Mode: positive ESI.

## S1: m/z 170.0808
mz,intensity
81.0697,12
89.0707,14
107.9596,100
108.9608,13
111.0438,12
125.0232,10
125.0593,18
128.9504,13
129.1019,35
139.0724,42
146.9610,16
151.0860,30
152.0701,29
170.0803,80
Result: Ion formula probably C8H12NO3+. Eluted at 0.6 min.

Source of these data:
Sample origin: Alternaria
Acquired on: Q Exactive
Time: 3 weeks
Method: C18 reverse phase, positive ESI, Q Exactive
Material: fungal culture extract
Extract: ethyl acetate
Project: Chemical and Genetic Fungal Diversity
Tags: LCMS, ALTERNARIA
